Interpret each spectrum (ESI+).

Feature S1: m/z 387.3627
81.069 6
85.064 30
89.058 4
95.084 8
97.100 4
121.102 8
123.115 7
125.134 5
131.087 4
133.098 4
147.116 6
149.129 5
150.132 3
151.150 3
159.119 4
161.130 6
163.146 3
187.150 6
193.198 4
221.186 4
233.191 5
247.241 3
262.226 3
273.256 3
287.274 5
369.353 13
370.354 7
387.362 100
Best ion formula, uncertain: C27H47O+. Retention time: 501 s.

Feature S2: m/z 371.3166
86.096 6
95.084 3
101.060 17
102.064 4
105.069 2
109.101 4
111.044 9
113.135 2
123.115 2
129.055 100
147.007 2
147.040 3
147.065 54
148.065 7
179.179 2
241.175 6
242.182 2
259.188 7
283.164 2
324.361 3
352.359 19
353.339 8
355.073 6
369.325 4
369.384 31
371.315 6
Ion formula C22H43O4+; adduct and structure open. A better scan would help confirm this. Confidence 0.96. Retention time: 503 s.
Peak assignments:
  371.315 C22H43O4+ (precursor)
  147.065 C6H11O4+
  129.055 C6H9O3+
  111.044 C6H7O2+
  101.060 C5H9O2+

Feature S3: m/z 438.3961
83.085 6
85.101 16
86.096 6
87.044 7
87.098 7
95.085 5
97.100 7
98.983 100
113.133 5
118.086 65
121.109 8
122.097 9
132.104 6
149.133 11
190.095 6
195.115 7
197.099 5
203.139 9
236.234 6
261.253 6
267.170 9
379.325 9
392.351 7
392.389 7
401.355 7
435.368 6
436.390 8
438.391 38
Low-mass fragments fit 122.097 C8H12N+, 118.086 C5H12NO2+, 95.085 C7H11+, 87.044 C4H7O2+, 86.096 C5H12N+, 85.101 C6H13+, 83.085 C6H11+. No confident formula. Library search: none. Retention time: 509 s.

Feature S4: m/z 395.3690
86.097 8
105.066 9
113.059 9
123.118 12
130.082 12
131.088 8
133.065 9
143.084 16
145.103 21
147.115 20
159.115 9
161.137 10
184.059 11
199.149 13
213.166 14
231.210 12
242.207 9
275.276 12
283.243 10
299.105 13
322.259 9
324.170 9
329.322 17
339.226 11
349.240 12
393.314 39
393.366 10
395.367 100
Low-mass fragments fit 105.066 C3H9N2O2+, 86.097 C5H12N+. Often a marker: 86.097 (leucine or isoleucine immonium); isomers are possible. No confident formula. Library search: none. Retention time: 509 s.

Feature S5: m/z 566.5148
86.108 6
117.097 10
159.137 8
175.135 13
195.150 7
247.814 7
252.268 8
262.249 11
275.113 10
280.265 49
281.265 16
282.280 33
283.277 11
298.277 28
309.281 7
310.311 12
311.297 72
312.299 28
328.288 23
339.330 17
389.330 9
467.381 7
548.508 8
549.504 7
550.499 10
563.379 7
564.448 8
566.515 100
Best ion formula, uncertain: C35H68NO4+. Retention time: 514 s.

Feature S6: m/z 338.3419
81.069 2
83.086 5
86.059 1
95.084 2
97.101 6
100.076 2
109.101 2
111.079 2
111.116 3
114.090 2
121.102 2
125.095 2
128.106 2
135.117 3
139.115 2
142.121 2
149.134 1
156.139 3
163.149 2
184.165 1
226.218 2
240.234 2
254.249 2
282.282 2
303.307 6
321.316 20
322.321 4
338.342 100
Probably FA 22:1 amide, C22H43NO, as [M+H]+. Confidence 0.87. Retention time: 506 s.
Peak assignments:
  338.342 C22H44NO+ (precursor)
  321.316 C22H41O+
  156.139 C9H18NO+
  135.117 C10H15+
  128.106 C7H14NO+
  125.095 C8H13O+
  114.090 C6H12NO+
  111.116 C8H15+
  109.101 C8H13+
  100.076 C5H10NO+
  97.101 C7H13+
  95.084 C7H11+
  83.086 C6H11+
  81.069 C6H9+

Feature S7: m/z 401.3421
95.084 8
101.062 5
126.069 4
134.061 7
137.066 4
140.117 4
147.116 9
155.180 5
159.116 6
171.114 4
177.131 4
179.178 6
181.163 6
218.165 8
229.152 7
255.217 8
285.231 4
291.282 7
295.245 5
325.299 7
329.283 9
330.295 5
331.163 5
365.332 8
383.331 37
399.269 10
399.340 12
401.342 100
Likely formula C27H44O2 ([M+H]+, ion C27H45O2+). Retention time: 509 s.

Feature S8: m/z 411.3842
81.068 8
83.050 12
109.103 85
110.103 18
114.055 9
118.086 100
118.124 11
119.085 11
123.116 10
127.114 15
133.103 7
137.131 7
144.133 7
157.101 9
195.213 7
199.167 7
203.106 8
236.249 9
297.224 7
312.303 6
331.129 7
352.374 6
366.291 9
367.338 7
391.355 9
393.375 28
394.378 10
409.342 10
Best ion formula, uncertain: C26H51O3+. A better scan would help confirm this. Much of the strong signal is not assigned to this ion. Retention time: 507 s.

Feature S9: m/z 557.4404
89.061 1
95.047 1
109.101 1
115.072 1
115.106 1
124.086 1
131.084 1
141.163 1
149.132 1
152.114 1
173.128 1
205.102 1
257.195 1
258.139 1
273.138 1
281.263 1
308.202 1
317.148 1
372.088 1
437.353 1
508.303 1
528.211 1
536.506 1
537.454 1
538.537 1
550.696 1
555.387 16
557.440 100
Best ion formula, uncertain: C30H62NaO7+. This ion alone may not settle the call. Retention time: 513 s.

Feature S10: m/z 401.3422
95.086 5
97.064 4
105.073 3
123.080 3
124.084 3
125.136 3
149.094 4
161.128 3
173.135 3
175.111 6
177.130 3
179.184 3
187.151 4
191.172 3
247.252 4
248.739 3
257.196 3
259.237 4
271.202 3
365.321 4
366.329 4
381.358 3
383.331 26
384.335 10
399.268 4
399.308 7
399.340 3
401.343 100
Ion formula C27H45O2+; adduct and structure open. Retention time: 502 s.

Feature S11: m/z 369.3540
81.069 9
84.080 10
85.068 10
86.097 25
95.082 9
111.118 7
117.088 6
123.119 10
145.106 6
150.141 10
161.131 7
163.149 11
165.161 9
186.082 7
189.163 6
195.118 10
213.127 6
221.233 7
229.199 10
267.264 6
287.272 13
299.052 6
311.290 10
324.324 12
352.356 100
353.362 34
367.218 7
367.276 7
Low-mass fragments fit 163.149 C12H19+, 84.080 C5H10N+. No confident formula. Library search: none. Retention time: 500 s.

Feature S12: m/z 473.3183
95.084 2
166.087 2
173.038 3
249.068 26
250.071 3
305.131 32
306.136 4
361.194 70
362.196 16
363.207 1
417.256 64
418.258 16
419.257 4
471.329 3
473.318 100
Likely formula C29H45O3P ([M+H]+, ion C29H46O3P+). Confidence 0.93. Retention time: 505 s.
Peak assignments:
  473.318 C29H46O3P+ (precursor)
  417.256 C25H38O3P+
  305.131 C17H22O3P+
  249.068 C13H14O3P+
Chance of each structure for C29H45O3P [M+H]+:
  CC(C)(C)c1ccc(OP(C)(=O)Oc2ccc(C(C)(C)C)cc2C(C)(C)C)c(C(C)(C)C)c1 (25%)
  bis(2,4-ditert-butylphenyl) methyl phosphite, COP(Oc1ccc(C(C)(C)C)cc1C(C)(C)C)Oc1ccc(C(C)(C)C)cc1C(C)(C)C (14%)
  Cc1cc(C(C)(C)C)c(OP(O)Oc2ccc(C(C)(C)C)cc2C(C)(C)C)c(C(C)(C)C)c1 (11%)
  not listed (50%)

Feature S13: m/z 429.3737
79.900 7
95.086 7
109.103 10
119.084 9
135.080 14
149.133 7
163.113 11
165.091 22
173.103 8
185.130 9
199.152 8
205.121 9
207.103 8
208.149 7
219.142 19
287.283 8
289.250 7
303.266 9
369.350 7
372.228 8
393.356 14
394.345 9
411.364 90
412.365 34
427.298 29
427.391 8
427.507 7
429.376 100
Precursor loses H2O to 411.364. Low-mass fragments fit 173.103 C6H13N4O2+, 165.091 C10H13O2+, 135.080 C9H11O+. No confident formula. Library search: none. Retention time: 499 s.

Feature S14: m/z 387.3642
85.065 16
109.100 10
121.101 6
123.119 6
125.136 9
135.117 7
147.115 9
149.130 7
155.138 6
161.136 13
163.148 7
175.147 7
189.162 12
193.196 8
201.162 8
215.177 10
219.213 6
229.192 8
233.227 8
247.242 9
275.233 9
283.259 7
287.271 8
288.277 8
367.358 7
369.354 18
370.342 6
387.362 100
Ion formula C27H47O+; adduct and structure open. A better scan would help confirm this. Retention time: 500 s.

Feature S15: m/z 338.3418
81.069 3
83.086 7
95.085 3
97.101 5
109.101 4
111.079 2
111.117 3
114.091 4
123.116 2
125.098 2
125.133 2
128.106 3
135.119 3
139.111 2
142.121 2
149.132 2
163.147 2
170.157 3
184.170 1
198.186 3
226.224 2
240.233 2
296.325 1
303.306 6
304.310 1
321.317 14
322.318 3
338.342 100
Ion formula C22H44NO+; adduct and structure open. A better scan would help confirm this. Retention time: 507 s.

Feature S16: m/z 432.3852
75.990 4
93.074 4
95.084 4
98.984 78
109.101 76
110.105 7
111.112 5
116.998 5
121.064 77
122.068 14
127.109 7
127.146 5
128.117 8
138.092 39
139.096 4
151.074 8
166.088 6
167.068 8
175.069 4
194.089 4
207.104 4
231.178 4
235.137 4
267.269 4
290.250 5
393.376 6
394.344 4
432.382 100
Ion formula C28H50NO2+; adduct and structure open. A better scan would help confirm this. Confidence 0.95. Retention time: 507 s.
Peak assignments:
  432.382 C28H50NO2+ (precursor)
  267.269 C18H35O+
  138.092 C8H12NO+
  121.064 C8H9O+
  109.101 C8H13+

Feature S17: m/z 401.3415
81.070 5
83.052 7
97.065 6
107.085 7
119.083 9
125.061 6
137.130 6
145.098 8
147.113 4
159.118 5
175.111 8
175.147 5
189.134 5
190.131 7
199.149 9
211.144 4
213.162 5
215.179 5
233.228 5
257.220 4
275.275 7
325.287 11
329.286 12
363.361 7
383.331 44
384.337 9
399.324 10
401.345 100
Precursor loses H2O to 383.331. Formula candidates: C27H45O2+, score 0.93. Assuming C27H45O2+: fragment formulas: 383.331 C27H43O+, 325.287 C24H37+, 215.179 C16H23+, 199.149 C15H19+, 175.147 C13H19+, 175.111 C12H15O+, 107.085 C8H11+, 97.065 C6H9O+, 81.070 C6H9+. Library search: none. Retention time: 507 s.

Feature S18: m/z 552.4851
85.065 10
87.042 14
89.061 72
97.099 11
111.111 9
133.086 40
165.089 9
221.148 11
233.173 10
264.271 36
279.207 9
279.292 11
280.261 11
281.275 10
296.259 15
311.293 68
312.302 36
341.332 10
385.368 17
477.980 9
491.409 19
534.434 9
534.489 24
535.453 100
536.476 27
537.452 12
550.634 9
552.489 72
Low-mass fragments fit 133.086 C6H13O3+, 85.065 C5H9O+. Often a marker: 133.086 (polyethylene glycol unit); isomers are possible. No confident formula. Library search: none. Retention time: 512 s.

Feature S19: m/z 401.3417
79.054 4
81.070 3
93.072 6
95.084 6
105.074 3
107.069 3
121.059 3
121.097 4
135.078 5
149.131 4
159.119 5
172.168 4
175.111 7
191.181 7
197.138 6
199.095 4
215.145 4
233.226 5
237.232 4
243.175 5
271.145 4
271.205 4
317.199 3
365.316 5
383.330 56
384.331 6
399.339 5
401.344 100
Precursor loses H2O to 383.330. Formula candidates: C27H45O2+, score 0.69. Assuming C27H45O2+: assigned ions: 383.330 C27H43O+, 271.205 C19H27O+, 233.226 C17H29+, 175.111 C12H15O+, 81.070 C6H9+, 79.054 C6H7+. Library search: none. Retention time: 503 s.

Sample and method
Source: Homo sapiens
Instrument: maXis impact HD
Preparation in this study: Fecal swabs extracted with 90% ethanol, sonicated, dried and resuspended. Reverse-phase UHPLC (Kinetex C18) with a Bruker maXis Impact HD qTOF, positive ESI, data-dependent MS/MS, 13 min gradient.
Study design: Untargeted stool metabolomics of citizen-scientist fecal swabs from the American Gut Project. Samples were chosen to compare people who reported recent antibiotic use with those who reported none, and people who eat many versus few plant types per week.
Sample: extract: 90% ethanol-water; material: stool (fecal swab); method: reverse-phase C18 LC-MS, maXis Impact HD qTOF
Dataset: American Gut Phase 1 - Metabolomics
Keywords: human, stool, fecal, metabolome
